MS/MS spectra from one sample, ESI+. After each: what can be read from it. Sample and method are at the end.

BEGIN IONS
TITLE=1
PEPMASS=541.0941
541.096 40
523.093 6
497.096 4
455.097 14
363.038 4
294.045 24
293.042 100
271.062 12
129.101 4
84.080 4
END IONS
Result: [M+Na]+ of C24H22O13; probably Malonylgenistin, O=C(O)CC(=O)OCC1OC(Oc2cc(O)c3c(=O)c(-c4ccc(O)cc4)coc3c2)C(O)C(O)C1O or a near isomer. tR 4.3 min.
Assigned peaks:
455.097: C23H19O10+ loss of CH3NaO3
541.096: C24H22NaO13+ (precursor)
Ranked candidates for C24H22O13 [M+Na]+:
Malonylgenistin, O=C(O)CC(=O)OCC1OC(Oc2cc(O)c3c(=O)c(-c4ccc(O)cc4)coc3c2)C(O)C(O)C1O: 0.23
O=C(O)CC(=O)OCC1OC(Oc2cc(O)c3c(=O)cc(-c4ccc(O)cc4)oc3c2)C(O)C(O)C1O: 0.16
none of these: 0.61

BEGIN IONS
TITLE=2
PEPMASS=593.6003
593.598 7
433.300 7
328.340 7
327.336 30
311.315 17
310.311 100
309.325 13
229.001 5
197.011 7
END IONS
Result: [M+H]+ of C38H76N2O2; probably CCCCCCCCCCCCCCCCCC(=O)NCCNC(=O)CCCCCCCCCCCCCCCCC or a near isomer. tR 10.7 min.
Assigned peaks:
309.325: C20H41N2+
310.311: C20H40NO+
327.336: C20H43N2O+
593.598: C38H77N2O2+ (precursor)
Ranked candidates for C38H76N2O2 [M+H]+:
CCCCCCCCCCCCCCCCCC(=O)NCCNC(=O)CCCCCCCCCCCCCCCCC: 0.75
none of these: 0.25

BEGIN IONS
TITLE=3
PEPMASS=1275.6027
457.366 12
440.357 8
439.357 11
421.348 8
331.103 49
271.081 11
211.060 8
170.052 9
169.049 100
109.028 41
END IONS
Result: [M+H]+ of C61H94O28; probably Soyasaponin Af, CC(=O)OCC1OC(OC2C(O)COC(OC3C(O)C(C)(C)CC4C5=CCC6C7(C)CCC(OC8OC(C(=O)O)C(O)C(O)C8OC8OC(CO)C(O)C(O)C8O)C(C)(CO)C7CCC6(C)C5(C)CCC43C)C2O)C(OC(C)=O)C(OC(C)=O)C1OC(C)=O or a near isomer. tR 5.5 min.
Assigned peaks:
109.028: C6H5O2+
169.049: C8H9O4+
211.060: C10H11O5+
271.081: C12H15O7+
331.103: C14H19O9+
421.348: C30H45O+
439.357: C30H47O2+
457.366: C30H49O3+
Ranked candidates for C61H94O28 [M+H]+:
Soyasaponin Af, CC(=O)OCC1OC(OC2C(O)COC(OC3C(O)C(C)(C)CC4C5=CCC6C7(C)CCC(OC8OC(C(=O)O)C(O)C(O)C8OC8OC(CO)C(O)C(O)C8O)C(C)(CO)C7CCC6(C)C5(C)CCC43C)C2O)C(OC(C)=O)C(OC(C)=O)C1OC(C)=O: 0.78
none of these: 0.22

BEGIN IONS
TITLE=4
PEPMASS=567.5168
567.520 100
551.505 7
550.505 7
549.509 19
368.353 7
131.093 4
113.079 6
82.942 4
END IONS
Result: Likely inorganic or metal-containing ion. tR 8.2 min.

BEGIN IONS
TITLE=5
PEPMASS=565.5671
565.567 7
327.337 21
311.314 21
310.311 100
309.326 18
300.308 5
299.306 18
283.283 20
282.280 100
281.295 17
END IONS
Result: [M+H]+ of C36H72N2O2; probably N-[2-(hexadecanoylamino)ethyl]octadecanamide, CCCCCCCCCCCCCCCCCC(=O)NCCNC(=O)CCCCCCCCCCCCCCC or a near isomer. tR 10.4 min.
Assigned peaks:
281.295: C18H37N2+
282.280: C18H36NO+
299.306: C18H39N2O+
309.326: C20H41N2+
310.311: C20H40NO+
327.337: C20H43N2O+
565.567: C36H73N2O2+ (precursor)
Ranked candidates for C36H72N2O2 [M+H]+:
N-[2-(hexadecanoylamino)ethyl]octadecanamide, CCCCCCCCCCCCCCCCCC(=O)NCCNC(=O)CCCCCCCCCCCCCCC: 0.73
none of these: 0.27

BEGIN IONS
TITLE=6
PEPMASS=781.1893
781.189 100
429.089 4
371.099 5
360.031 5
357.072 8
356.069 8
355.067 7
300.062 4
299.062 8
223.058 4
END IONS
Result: Likely siloxane background ion. tR 10.2 min.

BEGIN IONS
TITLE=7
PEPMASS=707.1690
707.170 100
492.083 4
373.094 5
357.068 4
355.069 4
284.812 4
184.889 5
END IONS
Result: Likely siloxane background ion. This scan alone may not settle the call. tR 9.7 min.

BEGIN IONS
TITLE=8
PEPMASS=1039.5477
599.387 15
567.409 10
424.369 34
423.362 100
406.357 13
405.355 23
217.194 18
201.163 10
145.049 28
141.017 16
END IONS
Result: [M+H]+ of C53H82O20; probably 3-Rha(1-2)Ara(1-2)GluA-22-DDMP Soyasaponenol B (NMR), CC1=C(O)C(=O)CC(OC2CC(C)(C)CC3C4=CCC5C6(C)CCC(OC7OC(C(=O)O)C(O)C(O)C7OC7OCC(O)C(O)C7OC7OC(C)C(O)C(O)C7O)C(C)(CO)C6CCC5(C)C4(C)CCC23C)O1 or a near isomer. Likely class: Organooxygen compounds. tR 6.1 min.
Assigned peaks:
141.017: C6H5O4+
145.049: C6H9O4+
201.163: C15H21+
217.194: C16H25+
405.355: C23H49O5+
406.357: C30H46+•
423.362: C30H47O+
424.369: C30H48O+•
Ranked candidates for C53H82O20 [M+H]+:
3-Rha(1-2)Ara(1-2)GluA-22-DDMP Soyasaponenol B (NMR), CC1=C(O)C(=O)CC(OC2CC(C)(C)CC3C4=CCC5C6(C)CCC(OC7OC(C(=O)O)C(O)C(O)C7OC7OCC(O)C(O)C7OC7OC(C)C(O)C(O)C7O)C(C)(CO)C6CCC5(C)C4(C)CCC23C)O1: 0.78
none of these: 0.22

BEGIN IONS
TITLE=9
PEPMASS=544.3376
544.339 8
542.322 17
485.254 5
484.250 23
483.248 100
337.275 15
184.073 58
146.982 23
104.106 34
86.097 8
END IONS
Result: Composition C28H51NO7P+; not identified further. Some main peaks are unassigned, so the spectrum may be mixed. tR 6.7 min.

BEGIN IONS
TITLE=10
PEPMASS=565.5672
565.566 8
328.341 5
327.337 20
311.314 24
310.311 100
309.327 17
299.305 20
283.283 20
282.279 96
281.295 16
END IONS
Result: [M+H]+ of C36H72N2O2; probably N-[2-(hexadecanoylamino)ethyl]octadecanamide, CCCCCCCCCCCCCCCCCC(=O)NCCNC(=O)CCCCCCCCCCCCCCC or a near isomer. tR 10.3 min.
Assigned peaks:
281.295: C18H37N2+
282.279: C18H36NO+
299.305: C18H39N2O+
309.327: C20H41N2+
310.311: C20H40NO+
327.337: C20H43N2O+
565.566: C36H73N2O2+ (precursor)
Ranked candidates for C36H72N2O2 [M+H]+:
N-[2-(hexadecanoylamino)ethyl]octadecanamide, CCCCCCCCCCCCCCCCCC(=O)NCCNC(=O)CCCCCCCCCCCCCCC: 0.73
none of these: 0.27

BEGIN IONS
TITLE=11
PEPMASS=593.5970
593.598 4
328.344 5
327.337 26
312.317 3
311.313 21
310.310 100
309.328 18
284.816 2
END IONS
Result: [M+H]+ of C38H76N2O2; probably CCCCCCCCCCCCCCCCCC(=O)NCCNC(=O)CCCCCCCCCCCCCCCCC or a near isomer. Likely class: Fatty Acyls. tR 9.5 min.
Assigned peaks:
310.310: C20H40NO+
327.337: C20H43N2O+
593.598: C38H77N2O2+ (precursor)
Ranked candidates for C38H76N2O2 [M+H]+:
CCCCCCCCCCCCCCCCCC(=O)NCCNC(=O)CCCCCCCCCCCCCCCCC: 0.75
none of these: 0.25

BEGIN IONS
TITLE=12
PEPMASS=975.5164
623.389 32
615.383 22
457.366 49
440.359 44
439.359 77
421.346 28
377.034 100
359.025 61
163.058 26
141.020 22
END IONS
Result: Likely formula C48H78O20 ([M+H]+, ion C48H79O20+). tR 5.4 min.

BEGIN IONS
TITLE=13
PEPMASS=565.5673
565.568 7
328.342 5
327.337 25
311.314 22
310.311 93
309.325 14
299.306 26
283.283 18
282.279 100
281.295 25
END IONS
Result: [M+H]+ of C36H72N2O2; probably N-[2-(hexadecanoylamino)ethyl]octadecanamide, CCCCCCCCCCCCCCCCCC(=O)NCCNC(=O)CCCCCCCCCCCCCCC or a near isomer. tR 10.3 min.
Assigned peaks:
281.295: C18H37N2+
282.279: C18H36NO+
299.306: C18H39N2O+
309.325: C20H41N2+
310.311: C20H40NO+
327.337: C20H43N2O+
565.568: C36H73N2O2+ (precursor)
Ranked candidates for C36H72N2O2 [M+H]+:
N-[2-(hexadecanoylamino)ethyl]octadecanamide, CCCCCCCCCCCCCCCCCC(=O)NCCNC(=O)CCCCCCCCCCCCCCC: 0.73
none of these: 0.27

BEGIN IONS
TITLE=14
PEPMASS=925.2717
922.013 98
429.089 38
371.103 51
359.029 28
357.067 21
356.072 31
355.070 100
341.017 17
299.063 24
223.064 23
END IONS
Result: Likely siloxane background ion. tR 11.1 min.

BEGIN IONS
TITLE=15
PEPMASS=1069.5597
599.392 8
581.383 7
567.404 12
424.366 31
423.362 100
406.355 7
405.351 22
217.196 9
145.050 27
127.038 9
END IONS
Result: [M+H]+ of C54H84O21; probably Soyasaponin bg, CC1=C(O)C(=O)CC(OC2CC(C)(C)CC3C4=CCC5C6(C)CCC(OC7OC(C(=O)O)C(O)C(O)C7OC7OC(CO)C(O)C(O)C7OC7OC(C)C(O)C(O)C7O)C(C)(CO)C6CCC5(C)C4(C)CCC23C)O1 or a near isomer. tR 6.0 min.
Assigned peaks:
127.038: C6H7O3+
145.050: C6H9O4+
405.351: C30H45+
423.362: C30H47O+
599.392: C36H55O7+
Ranked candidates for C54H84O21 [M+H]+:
Soyasaponin bg, CC1=C(O)C(=O)CC(OC2CC(C)(C)CC3C4=CCC5C6(C)CCC(OC7OC(C(=O)O)C(O)C(O)C7OC7OC(CO)C(O)C(O)C7OC7OC(C)C(O)C(O)C7O)C(C)(CO)C6CCC5(C)C4(C)CCC23C)O1: 0.72
none of these: 0.28

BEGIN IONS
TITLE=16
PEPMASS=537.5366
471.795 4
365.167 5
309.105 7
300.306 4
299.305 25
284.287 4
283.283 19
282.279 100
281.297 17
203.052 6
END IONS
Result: [M+H]+ of C34H68N2O2; a weak lead is N-[2-(hexadecanoylamino)ethyl]hexadecanamide, CCCCCCCCCCCCCCCC(=O)NCCNC(=O)CCCCCCCCCCCCCCC or something close to it. This scan alone may not settle the call. tR 10.2 min.
Assigned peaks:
282.279: C18H36NO+
299.305: C18H39N2O+
Ranked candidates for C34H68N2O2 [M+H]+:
N-[2-(hexadecanoylamino)ethyl]hexadecanamide, CCCCCCCCCCCCCCCC(=O)NCCNC(=O)CCCCCCCCCCCCCCC: 0.59
none of these: 0.41

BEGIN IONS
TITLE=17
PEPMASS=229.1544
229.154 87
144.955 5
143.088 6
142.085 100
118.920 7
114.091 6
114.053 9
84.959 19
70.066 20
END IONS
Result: [M]+ of C11H21N2O3; best candidate, uncertain: Tmap, CC(C(=O)N1CCCC1C(=O)[O-])[N+](C)(C)C. This scan alone may not settle the call. tR 0.9 min.
Assigned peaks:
114.091: C6H12NO+ loss of C5H9NO2
142.085: C7H12NO2+ loss of C4H9NO
229.154: C11H21N2O3+ (precursor)
Ranked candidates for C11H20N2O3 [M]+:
Tmap, CC(C(=O)N1CCCC1C(=O)[O-])[N+](C)(C)C: 0.56
none of these: 0.44

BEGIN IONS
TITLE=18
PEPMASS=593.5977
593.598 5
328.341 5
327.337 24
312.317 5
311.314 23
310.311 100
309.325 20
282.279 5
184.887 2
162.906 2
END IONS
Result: [M+H]+ of C38H76N2O2; probably CCCCCCCCCCCCCCCCCC(=O)NCCNC(=O)CCCCCCCCCCCCCCCCC or a near isomer. tR 9.5 min.
Assigned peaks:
282.279: C18H36NO+
309.325: C20H41N2+
310.311: C20H40NO+
327.337: C20H43N2O+
593.598: C38H77N2O2+ (precursor)
Ranked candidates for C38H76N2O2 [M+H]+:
CCCCCCCCCCCCCCCCCC(=O)NCCNC(=O)CCCCCCCCCCCCCCCCC: 0.75
none of these: 0.25

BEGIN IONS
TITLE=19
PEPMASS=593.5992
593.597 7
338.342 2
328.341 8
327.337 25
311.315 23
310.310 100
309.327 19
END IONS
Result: [M+H]+ of C38H76N2O2; probably CCCCCCCCCCCCCCCCCC(=O)NCCNC(=O)CCCCCCCCCCCCCCCCC or a near isomer. tR 9.6 min.
Assigned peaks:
309.327: C20H41N2+
310.310: C20H40NO+
327.337: C20H43N2O+
593.597: C38H77N2O2+ (precursor)
Ranked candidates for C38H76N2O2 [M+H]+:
CCCCCCCCCCCCCCCCCC(=O)NCCNC(=O)CCCCCCCCCCCCCCCCC: 0.75
none of these: 0.25

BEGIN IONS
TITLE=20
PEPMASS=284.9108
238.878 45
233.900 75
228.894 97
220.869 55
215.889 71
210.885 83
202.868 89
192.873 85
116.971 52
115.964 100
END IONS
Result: Likely inorganic or metal-containing ion. tR 11.2 min.

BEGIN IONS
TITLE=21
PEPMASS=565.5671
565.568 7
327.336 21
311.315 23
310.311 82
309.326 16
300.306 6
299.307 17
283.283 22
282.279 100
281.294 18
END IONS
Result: [M+H]+ of C36H72N2O2; probably N-[2-(hexadecanoylamino)ethyl]octadecanamide, CCCCCCCCCCCCCCCCCC(=O)NCCNC(=O)CCCCCCCCCCCCCCC or a near isomer. tR 10.3 min.
Assigned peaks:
281.294: C18H37N2+
282.279: C18H36NO+
309.326: C20H41N2+
310.311: C20H40NO+
327.336: C20H43N2O+
565.568: C36H73N2O2+ (precursor)
Ranked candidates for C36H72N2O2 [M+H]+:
N-[2-(hexadecanoylamino)ethyl]octadecanamide, CCCCCCCCCCCCCCCCCC(=O)NCCNC(=O)CCCCCCCCCCCCCCC: 0.73
none of these: 0.27

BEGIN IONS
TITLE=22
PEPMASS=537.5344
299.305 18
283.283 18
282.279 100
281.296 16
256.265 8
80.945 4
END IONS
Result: [M+H]+ of C34H68N2O2; a weak lead is N-[2-(hexadecanoylamino)ethyl]hexadecanamide, CCCCCCCCCCCCCCCC(=O)NCCNC(=O)CCCCCCCCCCCCCCC or something close to it. tR 9.6 min.
Assigned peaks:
282.279: C18H36NO+
299.305: C18H39N2O+
Ranked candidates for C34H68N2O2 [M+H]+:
N-[2-(hexadecanoylamino)ethyl]hexadecanamide, CCCCCCCCCCCCCCCC(=O)NCCNC(=O)CCCCCCCCCCCCCCC: 0.68
none of these: 0.32

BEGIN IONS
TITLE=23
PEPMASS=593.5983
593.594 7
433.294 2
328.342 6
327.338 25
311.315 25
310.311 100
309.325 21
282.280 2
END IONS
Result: [M+H]+ of C38H76N2O2; probably CCCCCCCCCCCCCCCCCC(=O)NCCNC(=O)CCCCCCCCCCCCCCCCC or a near isomer. tR 10.2 min.
Assigned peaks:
309.325: C20H41N2+
310.311: C20H40NO+
327.338: C20H43N2O+
593.594: C38H77N2O2+ (precursor)
Ranked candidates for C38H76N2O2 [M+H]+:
CCCCCCCCCCCCCCCCCC(=O)NCCNC(=O)CCCCCCCCCCCCCCCCC: 0.75
none of these: 0.25

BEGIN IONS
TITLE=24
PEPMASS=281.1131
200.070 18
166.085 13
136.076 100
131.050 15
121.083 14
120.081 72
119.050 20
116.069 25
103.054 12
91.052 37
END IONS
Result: [M+H]+ of C13H16N2O5: Asp-Phe, NC(CC(=O)O)C(=O)NC(Cc1ccccc1)C(=O)O, or an isomer much like it. This scan alone may not settle the call. tR 3.0 min.
Assigned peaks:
103.054: C8H7+ loss of C5H10N2O5
119.050: C8H7O+ loss of C5H10N2O4
120.081: C8H10N+ loss of C5H7NO5
136.076: C8H10NO+ loss of C5H7NO4
166.085: C9H12NO2+ loss of C4H5NO3
200.070: C12H10NO2+ loss of CH7NO3
Ranked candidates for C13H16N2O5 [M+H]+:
Asp-Phe, NC(CC(=O)O)C(=O)NC(Cc1ccccc1)C(=O)O: 0.93
none of these: 0.07

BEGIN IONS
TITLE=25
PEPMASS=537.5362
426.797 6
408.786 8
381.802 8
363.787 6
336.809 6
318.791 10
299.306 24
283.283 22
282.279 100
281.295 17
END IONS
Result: Likely formula C34H68N2O2 ([M+H]+, ion C34H69N2O2+). This scan alone may not settle the call. tR 11.2 min.
Assigned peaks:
281.295: C18H37N2+
282.279: C18H36NO+
299.306: C18H39N2O+
Ranked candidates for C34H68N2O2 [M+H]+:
N-[2-(hexadecanoylamino)ethyl]hexadecanamide, CCCCCCCCCCCCCCCC(=O)NCCNC(=O)CCCCCCCCCCCCCCC: 0.28
2-hexyl-N-[2-(2-hexyldecanoylamino)ethyl]decanamide, CCCCCCCCC(CCCCCC)C(=O)NCCNC(=O)C(CCCCCC)CCCCCCCC: 0.03
none of these: 0.69

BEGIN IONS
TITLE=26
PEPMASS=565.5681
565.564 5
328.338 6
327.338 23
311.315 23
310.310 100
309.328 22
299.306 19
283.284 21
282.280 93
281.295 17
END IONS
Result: Composition C36H73N2O2+; not identified further. This scan alone may not settle the call. tR 10.9 min.

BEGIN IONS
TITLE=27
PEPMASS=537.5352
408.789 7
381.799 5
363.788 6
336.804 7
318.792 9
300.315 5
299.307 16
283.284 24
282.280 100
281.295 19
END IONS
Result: [M+H]+ of C34H68N2O2; a weak lead is N-[2-(hexadecanoylamino)ethyl]hexadecanamide, CCCCCCCCCCCCCCCC(=O)NCCNC(=O)CCCCCCCCCCCCCCC or something close to it. tR 10.7 min.
Assigned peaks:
281.295: C18H37N2+
282.280: C18H36NO+
299.307: C18H39N2O+
Ranked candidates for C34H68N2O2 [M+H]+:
N-[2-(hexadecanoylamino)ethyl]hexadecanamide, CCCCCCCCCCCCCCCC(=O)NCCNC(=O)CCCCCCCCCCCCCCC: 0.66
none of these: 0.34

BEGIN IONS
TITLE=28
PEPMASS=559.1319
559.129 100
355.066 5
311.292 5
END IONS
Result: Likely siloxane background ion. This scan alone may not settle the call. tR 8.7 min.

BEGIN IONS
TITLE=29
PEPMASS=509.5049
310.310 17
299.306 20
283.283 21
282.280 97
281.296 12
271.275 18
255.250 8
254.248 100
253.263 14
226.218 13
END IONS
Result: [M+H]+ of C32H64N2O2; a weak lead is N-[2-(tetradecanoylamino)ethyl]hexadecanamide, CCCCCCCCCCCCCCCC(=O)NCCNC(=O)CCCCCCCCCCCCC or something close to it. tR 10.9 min.
Assigned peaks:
253.263: C16H33N2+
254.248: C16H32NO+
271.275: C16H35N2O+
281.296: C18H37N2+
282.280: C18H36NO+
299.306: C18H39N2O+
310.310: C20H40NO+ loss of C12H25NO
Ranked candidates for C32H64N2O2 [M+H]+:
N-[2-(tetradecanoylamino)ethyl]hexadecanamide, CCCCCCCCCCCCCCCC(=O)NCCNC(=O)CCCCCCCCCCCCC: 0.50
none of these: 0.50

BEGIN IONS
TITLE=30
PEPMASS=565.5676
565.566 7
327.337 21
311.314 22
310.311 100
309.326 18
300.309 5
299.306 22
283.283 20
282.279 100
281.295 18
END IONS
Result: [M+H]+ of C36H72N2O2; probably N-[2-(hexadecanoylamino)ethyl]octadecanamide, CCCCCCCCCCCCCCCCCC(=O)NCCNC(=O)CCCCCCCCCCCCCCC or a near isomer. Likely class: Fatty Acyls. tR 10.4 min.
Assigned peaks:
281.295: C18H37N2+
282.279: C18H36NO+
299.306: C18H39N2O+
309.326: C20H41N2+
310.311: C20H40NO+
327.337: C20H43N2O+
565.566: C36H73N2O2+ (precursor)
Ranked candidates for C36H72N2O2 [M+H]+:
N-[2-(hexadecanoylamino)ethyl]octadecanamide, CCCCCCCCCCCCCCCCCC(=O)NCCNC(=O)CCCCCCCCCCCCCCC: 0.73
none of these: 0.27

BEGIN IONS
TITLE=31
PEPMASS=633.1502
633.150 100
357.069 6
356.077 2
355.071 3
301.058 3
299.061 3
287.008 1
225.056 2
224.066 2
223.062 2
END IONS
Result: Likely siloxane background ion. tR 9.2 min.

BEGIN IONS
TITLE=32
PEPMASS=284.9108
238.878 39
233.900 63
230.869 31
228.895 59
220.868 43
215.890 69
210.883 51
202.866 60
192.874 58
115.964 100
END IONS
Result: Likely inorganic or metal-containing ion. tR 10.8 min.

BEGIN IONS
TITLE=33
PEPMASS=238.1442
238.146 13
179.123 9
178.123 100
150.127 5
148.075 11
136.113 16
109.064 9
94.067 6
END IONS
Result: Likely formula C13H19NO3 ([M+H]+, ion C13H20NO3+). This scan alone may not settle the call. tR 5.5 min.
Assigned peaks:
109.064: C7H9O+ loss of C6H11NO2
136.113: C9H14N+ loss of C4H6O3
148.075: C9H10NO+ loss of C4H10O2
150.127: C10H16N+ loss of C3H4O3
178.123: C11H16NO+ loss of C2H4O2
238.146: C13H20NO3+ (precursor)

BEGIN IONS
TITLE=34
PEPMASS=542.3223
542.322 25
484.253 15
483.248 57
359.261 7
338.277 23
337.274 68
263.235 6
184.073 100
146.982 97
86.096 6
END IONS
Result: Best ion formula, uncertain: C26H50NNaO7P+. tR 6.6 min.
Assigned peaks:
86.096: C5H12N+
146.982: C2H5NaO4P+
337.274: C21H37O3+
483.248: C23H41NaO7P+ loss of C3H9N
542.322: C26H50NNaO7P+ (precursor)

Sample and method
Study organism: Acinonyx jubatus
MS platform: maXis
Sample metadata: material: Nebraska Special Beef meat diet; method: C18 positive ESI maXis
Dataset: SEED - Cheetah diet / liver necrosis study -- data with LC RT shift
